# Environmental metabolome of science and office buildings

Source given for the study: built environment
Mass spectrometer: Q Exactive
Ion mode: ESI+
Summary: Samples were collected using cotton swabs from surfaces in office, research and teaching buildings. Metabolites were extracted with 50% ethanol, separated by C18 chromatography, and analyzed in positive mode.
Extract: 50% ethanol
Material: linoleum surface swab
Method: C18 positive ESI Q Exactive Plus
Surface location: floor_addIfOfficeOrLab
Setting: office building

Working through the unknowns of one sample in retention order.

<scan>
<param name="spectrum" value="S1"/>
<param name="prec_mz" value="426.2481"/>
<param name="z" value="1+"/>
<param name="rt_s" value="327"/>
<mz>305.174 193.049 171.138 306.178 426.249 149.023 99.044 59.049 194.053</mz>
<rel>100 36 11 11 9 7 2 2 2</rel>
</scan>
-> C22H36NO7+; most likely C22H32O7 as [M+NH4]+. No structure assigned.
Peaks:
426.249 C22H36NO7+ precursor
305.174 C18H25O4+ (C4H11NO3 lost)
193.049 C10H9O4+
171.138 C10H19O2+
149.023 C8H5O3+

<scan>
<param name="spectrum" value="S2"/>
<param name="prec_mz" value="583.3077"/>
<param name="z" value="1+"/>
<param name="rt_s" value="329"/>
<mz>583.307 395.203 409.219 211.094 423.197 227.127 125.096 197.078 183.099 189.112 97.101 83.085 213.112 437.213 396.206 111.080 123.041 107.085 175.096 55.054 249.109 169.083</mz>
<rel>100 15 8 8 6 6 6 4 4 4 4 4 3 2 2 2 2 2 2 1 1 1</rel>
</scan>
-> Best ion formula, uncertain: C28H48NaO11+.
Peaks:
583.307 C28H48NaO11+ precursor
437.213 C21H34NaO8+ (C7H14O3 lost)
409.219 C20H34NaO7+ (C8H14O4 lost)
395.203 C19H32NaO7+ (C9H16O4 lost)
249.109 C12H18NaO4+
227.127 C12H19O4+
213.112 C11H17O4+
211.094 C9H16NaO4+
197.078 C8H14NaO4+
189.112 C9H17O4+
183.099 C8H16NaO3+
175.096 C8H15O4+
169.083 C7H14NaO3+
125.096 C8H13O+
123.041 C5H8NaO2+
111.080 C7H11O+
107.085 C8H11+
97.101 C7H13+
83.085 C6H11+
55.054 C4H7+

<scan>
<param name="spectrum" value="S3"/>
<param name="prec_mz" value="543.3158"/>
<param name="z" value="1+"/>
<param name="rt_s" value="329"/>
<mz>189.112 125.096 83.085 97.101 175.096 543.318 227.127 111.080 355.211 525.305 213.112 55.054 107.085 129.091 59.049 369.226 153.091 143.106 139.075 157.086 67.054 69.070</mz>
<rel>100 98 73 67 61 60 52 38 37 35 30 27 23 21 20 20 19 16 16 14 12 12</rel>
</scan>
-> Best ion formula, uncertain: C28H47O10+. This scan alone may not settle the call.
Peaks:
543.318 C28H47O10+ precursor
525.305 C28H45O9+ (H2O lost)
369.226 C20H33O6+ (C8H14O4 lost)
355.211 C19H31O6+ (C9H16O4 lost)
227.127 C12H19O4+
213.112 C11H17O4+
189.112 C9H17O4+
175.096 C8H15O4+
157.086 C8H13O3+
153.091 C9H13O2+
143.106 C8H15O2+
139.075 C8H11O2+
129.091 C7H13O2+
125.096 C8H13O+
111.080 C7H11O+
107.085 C8H11+
97.101 C7H13+
83.085 C6H11+
69.070 C5H9+
67.054 C5H7+
59.049 C3H7O+
55.054 C4H7+
